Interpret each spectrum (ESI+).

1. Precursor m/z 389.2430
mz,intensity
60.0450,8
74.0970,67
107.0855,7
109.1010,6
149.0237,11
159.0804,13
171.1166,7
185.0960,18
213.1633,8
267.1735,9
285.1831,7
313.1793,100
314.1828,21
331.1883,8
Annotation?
Ion formula probably C22H33N2O4+. Another ion of the same compound would help confirm this. (p = 0.68). Retention time: 5.7 min.
Annotated peaks: 313.1793 C20H25O3+ | 213.1633 C16H21+ | 185.0960 C13H13O+ | 159.0804 C11H11O+ | 149.0237 C8H5O3+ | 109.1010 C8H13+ | 107.0855 C8H11+ | 74.0970 C4H12N+ | 60.0450 C2H6NO+

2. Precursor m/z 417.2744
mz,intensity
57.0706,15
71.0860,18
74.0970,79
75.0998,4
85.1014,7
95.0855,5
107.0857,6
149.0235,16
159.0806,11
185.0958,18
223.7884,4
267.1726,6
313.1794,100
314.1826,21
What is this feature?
Ion formula probably C24H37N2O4+. Another ion of the same compound would help confirm this. (p = 0.53). Retention time: 5.7 min.
Annotated peaks: 313.1794 C20H25O3+ | 185.0958 C13H13O+ | 159.0806 C11H11O+ | 149.0235 C8H5O3+ | 107.0857 C8H11+ | 95.0855 C7H11+ | 85.1014 C6H13+ | 74.0970 C4H12N+ | 71.0860 C5H11+ | 57.0706 C4H9+

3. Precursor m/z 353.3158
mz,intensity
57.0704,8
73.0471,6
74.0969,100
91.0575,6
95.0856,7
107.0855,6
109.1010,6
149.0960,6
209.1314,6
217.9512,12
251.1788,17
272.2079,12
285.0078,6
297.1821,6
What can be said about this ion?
Ion formula probably C21H41N2O2+. (p = 0.58). Retention time: 5.7 min.
Annotated peaks: 149.0960 C10H13O+ | 109.1010 C8H13+ | 107.0855 C8H11+ | 95.0856 C7H11+ | 74.0969 C4H12N+ | 57.0704 C4H9+

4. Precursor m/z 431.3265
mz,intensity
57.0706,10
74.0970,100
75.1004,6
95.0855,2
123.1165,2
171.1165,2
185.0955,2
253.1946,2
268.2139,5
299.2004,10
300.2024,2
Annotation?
Ion formula probably C26H43N2O3+. Another ion of the same compound would help confirm this. (p = 0.86). Retention time: 5.7 min.
Annotated peaks: 299.2004 C20H27O2+ | 74.0970 C4H12N+ | 57.0706 C4H9+

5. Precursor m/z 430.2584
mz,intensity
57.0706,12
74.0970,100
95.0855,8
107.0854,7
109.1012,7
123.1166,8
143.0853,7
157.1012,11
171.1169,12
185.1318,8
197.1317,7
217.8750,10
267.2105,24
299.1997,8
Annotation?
Fragments with one fitting formula: 157.1012 C12H13+, 143.0853 C11H11+, 123.1166 C9H15+, 109.1012 C8H13+, 107.0854 C8H11+, 95.0855 C7H11+. Retention time: 5.8 min.

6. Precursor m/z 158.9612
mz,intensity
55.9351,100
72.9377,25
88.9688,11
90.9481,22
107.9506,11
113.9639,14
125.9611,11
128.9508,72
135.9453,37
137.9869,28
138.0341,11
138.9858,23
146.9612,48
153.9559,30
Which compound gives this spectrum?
Likely inorganic or metal-containing ion. (p = 0.80). Retention time: 5.8 min.

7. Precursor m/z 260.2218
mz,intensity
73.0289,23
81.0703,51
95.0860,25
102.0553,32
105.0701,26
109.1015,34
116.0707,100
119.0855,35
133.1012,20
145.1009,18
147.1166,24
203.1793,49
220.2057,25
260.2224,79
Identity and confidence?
Ion formula probably C14H30NO3+. (p = 0.78). Retention time: 5.8 min.
Annotated peaks: 260.2224 precursor | 119.0855 C9H11+ | 116.0707 C5H10NO2+ | 109.1015 C8H13+ | 105.0701 C8H9+ | 102.0553 C4H8NO2+ | 95.0860 C7H11+ | 81.0703 C6H9+ | 73.0289 C3H5O2+

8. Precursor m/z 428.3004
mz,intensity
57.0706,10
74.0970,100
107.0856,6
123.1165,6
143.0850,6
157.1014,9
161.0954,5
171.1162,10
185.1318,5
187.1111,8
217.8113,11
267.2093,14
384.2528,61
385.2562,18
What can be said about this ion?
Ion formula probably C23H42NO6+. Retention time: 5.8 min.

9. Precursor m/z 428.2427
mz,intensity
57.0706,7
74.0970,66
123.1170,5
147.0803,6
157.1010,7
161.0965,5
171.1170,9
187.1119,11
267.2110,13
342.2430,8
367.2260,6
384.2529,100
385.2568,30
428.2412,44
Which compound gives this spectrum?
Precursor loses CO2 to 384.2529. Fragments with one fitting formula: 157.1010 C12H13+, 147.0803 C10H11O+, 123.1170 C9H15+. Retention time: 5.8 min.

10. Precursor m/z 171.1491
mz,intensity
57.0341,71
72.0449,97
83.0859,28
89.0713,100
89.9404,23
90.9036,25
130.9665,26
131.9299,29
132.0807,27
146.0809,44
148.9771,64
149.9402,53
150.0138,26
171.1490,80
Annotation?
Likely formula C9H18N2O ([M+H]+, ion C9H19N2O+). Retention time: 5.8 min.

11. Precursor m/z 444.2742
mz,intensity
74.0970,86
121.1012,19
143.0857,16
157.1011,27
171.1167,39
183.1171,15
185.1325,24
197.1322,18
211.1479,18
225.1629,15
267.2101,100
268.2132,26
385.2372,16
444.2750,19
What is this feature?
Ion formula probably C26H38NO5+. (p = 0.79). Retention time: 5.8 min.
Annotated peaks: 444.2750 precursor | 385.2372 C24H33O4+ | 267.2101 C20H27+ | 225.1629 C17H21+ | 211.1479 C16H19+ | 197.1322 C15H17+ | 185.1325 C14H17+ | 183.1171 C14H15+ | 157.1011 C12H13+ | 143.0857 C11H11+ | 74.0970 C4H12N+

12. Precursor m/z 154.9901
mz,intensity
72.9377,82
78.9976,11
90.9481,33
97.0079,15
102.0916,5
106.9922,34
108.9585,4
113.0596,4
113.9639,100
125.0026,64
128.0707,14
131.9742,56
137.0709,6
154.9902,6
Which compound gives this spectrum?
Likely iron adduct ion: FeC4H7N2O+. (p = 0.90). Retention time: 5.8 min.

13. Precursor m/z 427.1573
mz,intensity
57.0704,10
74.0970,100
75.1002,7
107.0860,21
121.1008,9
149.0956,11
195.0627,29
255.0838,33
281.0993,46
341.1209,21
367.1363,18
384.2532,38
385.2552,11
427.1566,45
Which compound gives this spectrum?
Precursor loses C2H4O2 to 367.1363, C6H10O4 to 281.0993. Fragments with one fitting formula: 107.0860 C8H11+. Retention time: 5.8 min.

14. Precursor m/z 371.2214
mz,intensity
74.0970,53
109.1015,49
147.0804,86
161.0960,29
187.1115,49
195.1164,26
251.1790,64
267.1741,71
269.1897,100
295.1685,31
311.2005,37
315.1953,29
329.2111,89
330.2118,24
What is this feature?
Likely formula C23H30O4 ([M+H]+, ion C23H31O4+). Likely class: Prenol lipids. (p = 0.82). Retention time: 5.9 min.
Annotated peaks: 329.2111 C21H29O3+ | 315.1953 C20H27O3+ | 311.2005 C21H27O2+ | 295.1685 C20H23O2+ | 269.1897 C19H25O+ | 267.1741 C19H23O+ | 251.1790 C19H23+ | 195.1164 C15H15+ | 187.1115 C13H15O+ | 161.0960 C11H13O+ | 147.0804 C10H11O+ | 109.1015 C8H13+

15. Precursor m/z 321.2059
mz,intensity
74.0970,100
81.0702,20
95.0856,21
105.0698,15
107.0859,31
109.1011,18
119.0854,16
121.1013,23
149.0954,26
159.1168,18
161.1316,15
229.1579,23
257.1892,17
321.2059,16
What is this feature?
Likely formula C19H28O4 ([M+H]+, ion C19H29O4+). (p = 0.79). Retention time: 5.9 min.
Annotated peaks: 321.2059 precursor | 257.1892 C18H25O+ | 229.1579 C16H21O+ | 161.1316 C12H17+ | 149.0954 C10H13O+ | 119.0854 C9H11+ | 109.1011 C8H13+ | 107.0859 C8H11+ | 105.0698 C8H9+ | 95.0856 C7H11+ | 81.0702 C6H9+
Possible structures for C19H28O4 [M+H]+ (probability): CC1(C(=O)O)CCCC2(C)C3CCC4(O)CC3(CCC12)CC4=O: 9% | 3-HYDROXY-4-(SUCCIN-2-YL)-CARYOLANE delta-LACTONE, CC12CCC3C(CC3(C)C)C3(C1)OC(=O)CC(C(=O)O)C3CC2: 3% | CC1(C(=O)O)CCCC2(C)C3CCC4CC3(CCC12)CC(=O)O4: 3% | not listed: 85%

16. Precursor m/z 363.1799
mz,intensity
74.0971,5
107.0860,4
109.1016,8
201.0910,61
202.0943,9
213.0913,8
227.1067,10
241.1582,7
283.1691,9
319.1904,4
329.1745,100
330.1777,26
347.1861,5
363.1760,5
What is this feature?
Likely formula C20H26O6 ([M+H]+, ion C20H27O6+). Retention time: 5.9 min.

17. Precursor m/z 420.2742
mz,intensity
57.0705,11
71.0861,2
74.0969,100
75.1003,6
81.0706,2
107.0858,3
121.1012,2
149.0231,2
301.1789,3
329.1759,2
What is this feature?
Ion formula probably C24H38NO5+. Another ion of the same compound would help confirm this. (p = 0.78). Retention time: 5.9 min.
Annotated peaks: 57.0705 C4H9+

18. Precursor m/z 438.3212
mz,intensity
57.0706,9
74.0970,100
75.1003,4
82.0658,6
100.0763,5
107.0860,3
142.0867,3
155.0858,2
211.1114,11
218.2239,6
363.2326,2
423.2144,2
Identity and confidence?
Ion formula probably C25H44NO5+. Another ion of the same compound would help confirm this. (p = 0.69). Retention time: 5.9 min.
Annotated peaks: 211.1114 C15H15O+ | 100.0763 C5H10NO+ | 82.0658 C5H8N+ | 74.0970 C4H12N+ | 57.0706 C4H9+

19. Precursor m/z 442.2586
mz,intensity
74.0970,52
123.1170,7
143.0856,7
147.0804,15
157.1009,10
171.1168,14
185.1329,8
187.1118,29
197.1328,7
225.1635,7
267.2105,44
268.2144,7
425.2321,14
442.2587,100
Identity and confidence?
Ion formula probably C26H36NO5+. (p = 0.84). Retention time: 5.9 min.
Annotated peaks: 442.2587 precursor | 425.2321 C26H33O5+ | 267.2105 C20H27+ | 225.1635 C17H21+ | 197.1328 C15H17+ | 187.1118 C13H15O+ | 185.1329 C14H17+ | 157.1009 C12H13+ | 147.0804 C10H11O+ | 143.0856 C11H11+ | 123.1170 C9H15+ | 74.0970 C4H12N+
Possible structures for C26H35NO5 [M+H]+ (probability): C=C1C2CC3(C1OC(C)=O)C1CC4C5(C)CCC(OC(C)=O)C4(C1N(CC)C5)C3CC2=O: 19% | not listed: 81%

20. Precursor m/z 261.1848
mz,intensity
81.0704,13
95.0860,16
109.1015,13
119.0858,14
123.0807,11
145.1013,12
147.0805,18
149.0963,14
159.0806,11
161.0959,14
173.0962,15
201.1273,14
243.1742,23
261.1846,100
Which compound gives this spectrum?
Likely formula C17H24O2 ([M+H]+, ion C17H25O2+). (p = 0.85). Retention time: 6.0 min.
Annotated peaks: 261.1846 precursor | 243.1742 C17H23O+ | 201.1273 C14H17O+ | 173.0962 C12H13O+ | 161.0959 C11H13O+ | 159.0806 C11H11O+ | 149.0963 C10H13O+ | 147.0805 C10H11O+ | 123.0807 C8H11O+ | 119.0858 C9H11+ | 109.1015 C8H13+ | 95.0860 C7H11+ | 81.0704 C6H9+

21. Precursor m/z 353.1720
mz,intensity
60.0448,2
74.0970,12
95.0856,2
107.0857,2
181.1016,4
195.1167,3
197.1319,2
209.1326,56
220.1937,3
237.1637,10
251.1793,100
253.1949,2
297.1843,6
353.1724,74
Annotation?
Likely formula C20H26O4 ([M+Na]+, ion C20H26NaO4+). A better scan would help confirm this. (p = 0.90). Retention time: 6.0 min.
Annotated peaks: 353.1724 precursor | 251.1793 C19H23+ | 237.1637 C18H21+ | 209.1326 C16H17+

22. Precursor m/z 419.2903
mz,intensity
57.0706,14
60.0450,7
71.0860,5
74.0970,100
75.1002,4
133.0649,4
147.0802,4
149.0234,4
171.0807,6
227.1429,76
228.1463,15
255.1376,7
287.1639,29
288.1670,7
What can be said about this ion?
Ion formula probably C24H39N2O4+. (p = 0.58). Retention time: 6.0 min.
Annotated peaks: 287.1639 C18H23O3+ | 227.1429 C16H19O+ | 171.0807 C12H11O+ | 133.0649 C9H9O+ | 74.0970 C4H12N+ | 71.0860 C5H11+ | 60.0450 C2H6NO+ | 57.0706 C4H9+

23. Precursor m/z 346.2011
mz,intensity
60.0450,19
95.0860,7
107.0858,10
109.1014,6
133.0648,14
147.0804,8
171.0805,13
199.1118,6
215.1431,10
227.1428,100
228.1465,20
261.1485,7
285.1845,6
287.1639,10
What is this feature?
Ion formula probably C20H28NO4+. (p = 0.82). Retention time: 6.0 min.
Annotated peaks: 287.1639 C18H23O3+ | 285.1845 C19H25O2+ | 261.1485 C16H21O3+ | 227.1428 C16H19O+ | 215.1431 C15H19O+ | 199.1118 C14H15O+ | 171.0805 C12H11O+ | 147.0804 C10H11O+ | 133.0648 C9H9O+ | 109.1014 C8H13+ | 107.0858 C8H11+ | 95.0860 C7H11+ | 60.0450 C2H6NO+

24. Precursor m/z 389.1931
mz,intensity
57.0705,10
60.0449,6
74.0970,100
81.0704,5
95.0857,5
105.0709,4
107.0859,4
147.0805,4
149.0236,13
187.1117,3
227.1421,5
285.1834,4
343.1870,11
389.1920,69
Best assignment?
Likely formula C20H30O6 ([M+Na]+, ion C20H30NaO6+). Much of the strong signal is not assigned to this ion. Retention time: 6.0 min.

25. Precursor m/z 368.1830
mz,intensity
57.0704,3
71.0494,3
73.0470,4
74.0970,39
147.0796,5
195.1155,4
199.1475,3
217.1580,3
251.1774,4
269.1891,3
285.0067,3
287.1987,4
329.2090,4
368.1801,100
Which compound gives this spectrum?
Fragments with one fitting formula: 71.0494 C4H7O+, 57.0704 C4H9+. Retention time: 6.0 min.

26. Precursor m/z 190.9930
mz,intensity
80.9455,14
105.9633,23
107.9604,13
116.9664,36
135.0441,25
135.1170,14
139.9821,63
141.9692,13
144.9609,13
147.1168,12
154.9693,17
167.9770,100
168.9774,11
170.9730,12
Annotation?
Likely inorganic or metal-containing ion. (p = 0.80). Retention time: 6.1 min.

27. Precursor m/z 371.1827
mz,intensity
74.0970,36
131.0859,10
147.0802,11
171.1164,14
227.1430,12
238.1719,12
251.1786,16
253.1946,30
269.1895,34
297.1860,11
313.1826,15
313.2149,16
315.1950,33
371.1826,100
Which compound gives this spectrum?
Likely formula C20H28O5 ([M+Na]+, ion C20H28NaO5+). (p = 0.75). Retention time: 6.1 min.
Annotated peaks: 371.1826 precursor | 297.1860 C20H25O2+ | 269.1895 C19H25O+ | 253.1946 C19H25+ | 251.1786 C19H23+ | 238.1719 C18H22+• | 227.1430 C16H19O+ | 147.0802 C10H11O+

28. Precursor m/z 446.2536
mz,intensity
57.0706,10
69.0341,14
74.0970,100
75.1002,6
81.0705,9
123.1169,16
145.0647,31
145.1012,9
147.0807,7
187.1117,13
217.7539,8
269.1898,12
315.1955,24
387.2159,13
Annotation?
Fragments with one fitting formula: 123.1169 C9H15+. Retention time: 6.1 min.

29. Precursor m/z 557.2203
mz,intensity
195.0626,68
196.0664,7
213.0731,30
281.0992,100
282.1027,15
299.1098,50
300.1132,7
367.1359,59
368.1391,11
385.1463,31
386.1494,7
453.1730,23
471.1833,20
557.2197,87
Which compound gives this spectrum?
[M+Na]+ of C24H38O13, probably CC(O)CC(=O)OC(C)CC(=O)OC(C)CC(=O)OC(C)CC(=O)OC(C)CC(=O)OC(C)CC(=O)O. Likely class: Carboxylic acids and derivatives. (p = 0.79). Retention time: 6.1 min.
Annotated peaks: 557.2197 precursor | 471.1833 C20H32NaO11+ | 453.1730 C20H30NaO10+ | 385.1463 C16H26NaO9+ | 367.1359 C16H24NaO8+ | 299.1098 C12H20NaO7+ | 281.0992 C12H18NaO6+ | 213.0731 C8H14NaO5+ | 195.0626 C8H12NaO4+
Possible structures for C24H38O13 [M+Na]+ (probability): CC(O)CC(=O)OC(C)CC(=O)OC(C)CC(=O)OC(C)CC(=O)OC(C)CC(=O)OC(C)CC(=O)O: 79% | not listed: 21%

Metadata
Source given for the study: environmental samples
MS platform: Q Exactive HF
Preparation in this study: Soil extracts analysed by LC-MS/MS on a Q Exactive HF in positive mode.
Setting: forest
Material: forest soil
Method: positive mode LC-MS/MS, Q Exactive HF
Project: Tuebingen Forest Soil Meta-Metabolome
Repository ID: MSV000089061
